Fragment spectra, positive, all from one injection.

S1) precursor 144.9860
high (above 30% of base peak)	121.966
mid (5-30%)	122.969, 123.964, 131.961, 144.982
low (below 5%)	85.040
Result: Likely inorganic or metal-containing ion. (p = 0.80). Retention 565 s.

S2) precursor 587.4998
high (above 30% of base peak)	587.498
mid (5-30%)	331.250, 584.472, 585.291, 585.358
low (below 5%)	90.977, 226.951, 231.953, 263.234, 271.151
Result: Best ion formula, uncertain: C38H67O4+. A better scan would help confirm this. Retention 584 s.

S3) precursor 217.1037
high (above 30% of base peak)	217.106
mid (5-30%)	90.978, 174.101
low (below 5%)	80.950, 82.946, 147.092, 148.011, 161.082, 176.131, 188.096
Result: Likely inorganic or metal-containing ion. A better scan would help confirm this. (p = 0.78). Retention 582 s.

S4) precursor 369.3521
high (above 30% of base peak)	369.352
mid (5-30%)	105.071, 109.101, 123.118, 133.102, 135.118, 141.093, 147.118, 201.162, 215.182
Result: The ion is C27H45+. A better scan would help confirm this. Retention 570 s.

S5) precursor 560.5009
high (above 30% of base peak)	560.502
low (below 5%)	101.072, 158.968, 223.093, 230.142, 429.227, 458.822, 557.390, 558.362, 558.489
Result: Best ion formula, uncertain: C36H66NO3+. A better scan would help confirm this. Retention 585 s.

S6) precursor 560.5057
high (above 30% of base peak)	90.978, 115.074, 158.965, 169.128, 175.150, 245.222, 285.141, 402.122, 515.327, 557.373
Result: Best ion formula, uncertain: C36H66NO3+. A better scan would help confirm this. Retention 581 s.

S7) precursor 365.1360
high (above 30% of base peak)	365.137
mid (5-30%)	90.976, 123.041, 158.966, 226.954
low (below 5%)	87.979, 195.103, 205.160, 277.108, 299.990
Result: Best ion formula, uncertain: C20H22NaO5+. A better scan would help confirm this. Retention 571 s.

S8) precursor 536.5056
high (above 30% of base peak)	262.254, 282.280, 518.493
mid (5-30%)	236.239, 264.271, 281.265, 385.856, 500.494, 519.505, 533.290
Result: Likely formula C34H65NO3 ([M+H]+, ion C34H66NO3+). (p = 0.76). Retention 556 s.
Fragment ions: 518.493 = C34H64NO2+ loss of H2O; 282.280 = C18H36NO+; 264.271 = C18H34N+; 262.254 = C18H32N+; 236.239 = C16H30N+

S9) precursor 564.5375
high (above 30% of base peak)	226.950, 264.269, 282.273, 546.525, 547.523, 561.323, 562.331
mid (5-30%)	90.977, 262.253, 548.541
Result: Likely formula C36H69NO3 ([M+H]+, ion C36H70NO3+). Some main peaks are unassigned, so the spectrum may be mixed. Retention 588 s.

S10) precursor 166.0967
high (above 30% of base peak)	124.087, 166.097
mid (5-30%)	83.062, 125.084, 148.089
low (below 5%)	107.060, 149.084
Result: Likely formula C8H11N3O ([M+H]+, ion C8H12N3O+). (p = 0.87). Retention 551 s.
Fragment ions: 166.097 = precursor; 148.089 = C8H10N3+ loss of H2O; 124.087 = C6H10N3+ loss of C2H2O; 107.060 = C6H7N2+ loss of C2H5NO; 83.062 = C4H7N2+ loss of C4H5NO
Candidates for C8H11N3O [M+H]+, with the chance of each: CC(=O)Nc1ccc(C)c(N)n1 (in silico), p=0.08; CC(=O)Nc1cc(C)cc(N)n1 (in silico), p=0.04; CC(=O)Nc1nc(N)ccc1C (in silico), p=0.03; none of these, p=0.85

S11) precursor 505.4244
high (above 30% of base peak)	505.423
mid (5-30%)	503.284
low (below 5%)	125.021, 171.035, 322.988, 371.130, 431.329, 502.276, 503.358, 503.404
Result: Best ion formula, uncertain: C30H58NaO4+. Another ion of the same compound would help confirm this. Retention 569 s.

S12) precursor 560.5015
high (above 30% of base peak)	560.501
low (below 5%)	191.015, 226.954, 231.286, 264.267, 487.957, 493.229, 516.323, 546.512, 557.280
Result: Best ion formula, uncertain: C36H66NO3+. A better scan would help confirm this. Retention 586 s.

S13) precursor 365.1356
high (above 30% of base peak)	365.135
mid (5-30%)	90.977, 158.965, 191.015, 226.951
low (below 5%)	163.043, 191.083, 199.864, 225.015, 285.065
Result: Best ion formula, uncertain: C20H22NaO5+. A better scan would help confirm this. Retention 567 s.

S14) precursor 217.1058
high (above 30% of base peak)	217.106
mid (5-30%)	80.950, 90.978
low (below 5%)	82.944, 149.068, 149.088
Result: Likely inorganic or metal-containing ion. A better scan would help confirm this. (p = 0.78). Retention 579 s.

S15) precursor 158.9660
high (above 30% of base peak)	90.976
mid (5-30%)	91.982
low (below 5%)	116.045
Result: Probably not a sample metabolite as such: salt cluster ion, C2H2O4Na3+. A better scan would help confirm this. (p = 0.95). Retention 557 s.

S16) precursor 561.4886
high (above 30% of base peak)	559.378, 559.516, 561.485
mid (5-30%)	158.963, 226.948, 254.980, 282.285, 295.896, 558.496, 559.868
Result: Best ion formula, uncertain: C34H66NaO4+. Another ion of the same compound would help confirm this. Retention 557 s.

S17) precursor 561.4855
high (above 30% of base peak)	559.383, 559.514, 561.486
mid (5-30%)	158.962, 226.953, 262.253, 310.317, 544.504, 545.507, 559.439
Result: Best ion formula, uncertain: C34H66NaO4+. Another ion of the same compound would help confirm this. Retention 559 s.

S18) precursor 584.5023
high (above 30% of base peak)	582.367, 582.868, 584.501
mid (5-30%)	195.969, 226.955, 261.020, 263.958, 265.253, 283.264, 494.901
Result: The ion is C36H67NNaO3+. Another ion of the same compound would help confirm this. Some main peaks are unassigned, so the spectrum may be mixed. Retention 561 s.

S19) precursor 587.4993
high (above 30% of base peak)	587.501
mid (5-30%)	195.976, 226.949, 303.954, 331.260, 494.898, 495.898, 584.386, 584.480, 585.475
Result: Best ion formula, uncertain: C38H67O4+. A better scan would help confirm this. Retention 583 s.

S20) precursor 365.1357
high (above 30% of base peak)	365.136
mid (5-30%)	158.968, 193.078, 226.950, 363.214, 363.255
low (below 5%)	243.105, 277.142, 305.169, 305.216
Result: Best ion formula, uncertain: C20H22NaO5+. A better scan would help confirm this. Retention 568 s.

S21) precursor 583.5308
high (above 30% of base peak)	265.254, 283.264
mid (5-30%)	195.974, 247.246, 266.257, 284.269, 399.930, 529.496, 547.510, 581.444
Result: Likely formula C36H70O5 ([M+H]+, ion C36H71O5+). Class: Fatty Acyls. (p = 0.80). Retention 563 s.
Fragment ions: 547.510 = C36H67O3+ loss of 2 H2O; 529.496 = C36H65O2+ loss of 3 H2O; 283.264 = C18H35O2+; 265.254 = C18H33O+
Candidates for C36H70O5 [M+H]+, with the chance of each: 12-(12-hydroxyoctadecanoyloxy)octadecanoic acid, CCCCCCC(O)CCCCCCCCCCC(=O)OC(CCCCCC)CCCCCCCCCCC(=O)O, p=0.16; 12-(7-hydroxyoctadecanoyloxy)octadecanoic acid, CCCCCCCCCCCC(O)CCCCCC(=O)OC(CCCCCC)CCCCCCCCCCC(=O)O, p=0.10; none of these, p=0.74

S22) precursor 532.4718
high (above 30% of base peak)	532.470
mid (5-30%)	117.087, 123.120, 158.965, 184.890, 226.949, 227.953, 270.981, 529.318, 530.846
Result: The ion is C32H63NNaO3+. Another ion of the same compound would help confirm this. Retention 552 s.

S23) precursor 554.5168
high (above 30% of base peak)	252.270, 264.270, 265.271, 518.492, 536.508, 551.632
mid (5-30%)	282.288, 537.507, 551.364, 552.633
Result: Probably Cer 34:1;O3, C34H67NO4, as [M+H]+. (p = 0.76). Retention 565 s.
Fragment ions: 536.508 = C34H66NO3+ loss of H2O; 518.492 = C34H64NO2+ loss of 2 H2O; 264.270 = C18H34N+; 252.270 = C17H34N+

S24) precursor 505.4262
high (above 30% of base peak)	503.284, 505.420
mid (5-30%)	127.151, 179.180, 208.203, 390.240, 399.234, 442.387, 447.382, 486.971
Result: The ion is C30H58NaO4+. Another ion of the same compound would help confirm this. Retention 570 s.

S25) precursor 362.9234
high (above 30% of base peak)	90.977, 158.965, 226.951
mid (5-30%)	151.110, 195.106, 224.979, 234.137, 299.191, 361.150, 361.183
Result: Likely inorganic or metal-containing ion. (p = 0.80). Retention 578 s.

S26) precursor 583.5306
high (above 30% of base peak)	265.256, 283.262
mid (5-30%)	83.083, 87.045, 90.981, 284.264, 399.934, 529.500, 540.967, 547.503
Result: The ion is C36H71O5+. A better scan would help confirm this. (p = 0.97). Retention 564 s.
Fragment ions: 529.500 = C36H65O2+ loss of 3 H2O; 283.262 = C18H35O2+; 265.256 = C18H33O+; 87.045 = C4H7O2+

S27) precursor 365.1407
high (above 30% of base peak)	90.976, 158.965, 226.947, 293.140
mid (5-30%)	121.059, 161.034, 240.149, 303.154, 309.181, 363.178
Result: Best ion formula, uncertain: C20H22NaO5+. A better scan would help confirm this. Retention 565 s.

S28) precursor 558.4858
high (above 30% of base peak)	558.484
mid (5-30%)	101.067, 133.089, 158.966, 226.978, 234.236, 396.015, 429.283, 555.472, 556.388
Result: The ion is C34H65NNaO3+. Another ion of the same compound would help confirm this. Retention 557 s.

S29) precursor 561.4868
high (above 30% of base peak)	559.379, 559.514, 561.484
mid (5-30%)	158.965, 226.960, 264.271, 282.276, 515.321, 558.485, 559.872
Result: The ion is C34H66NaO4+. Another ion of the same compound would help confirm this. Retention 558 s.

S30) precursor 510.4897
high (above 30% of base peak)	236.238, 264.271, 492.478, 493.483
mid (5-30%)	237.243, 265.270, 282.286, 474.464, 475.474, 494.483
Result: Tentatively the lipid Cer 32:1;O2 (C32H63NO3, [M+H]+). (p = 0.56). Retention 551 s.
Fragment ions: 492.478 = C32H62NO2+ loss of H2O; 474.464 = C32H60NO+ loss of 2 H2O; 264.271 = C18H34N+; 236.238 = C16H30N+

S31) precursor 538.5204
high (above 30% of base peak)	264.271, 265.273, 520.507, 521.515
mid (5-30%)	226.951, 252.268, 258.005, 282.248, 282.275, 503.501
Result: Probably Cer 34:1;O2, C34H67NO3, as [M+H]+. (p = 0.76). Retention 582 s.
Fragment ions: 520.507 = C34H66NO2+ loss of H2O; 264.271 = C18H34N+; 252.268 = C17H34N+

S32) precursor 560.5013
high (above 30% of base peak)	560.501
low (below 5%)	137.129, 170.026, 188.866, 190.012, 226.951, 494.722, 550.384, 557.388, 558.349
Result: Best ion formula, uncertain: C36H66NO3+. A better scan would help confirm this. Retention 584 s.

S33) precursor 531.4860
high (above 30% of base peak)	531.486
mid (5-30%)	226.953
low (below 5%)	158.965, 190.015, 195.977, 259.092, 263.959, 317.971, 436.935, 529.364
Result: The ion is C32H64N2NaO2+. Another ion of the same compound would help confirm this. Retention 576 s.

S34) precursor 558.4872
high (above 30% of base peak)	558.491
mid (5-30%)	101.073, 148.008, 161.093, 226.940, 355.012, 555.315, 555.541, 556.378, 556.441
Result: The ion is C34H65NNaO3+. Another ion of the same compound would help confirm this. Retention 556 s.

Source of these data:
Source: Homo sapiens
Acquired on: impact
This injection: time: day 2; extract: ethanol-water (9:1); material: feces; method: C18 reverse phase, ESI positive, Maxis Impact HD; clinical group: healthy
Study: Malawi Legume Study
Tags: Stool, metabolomics
Repository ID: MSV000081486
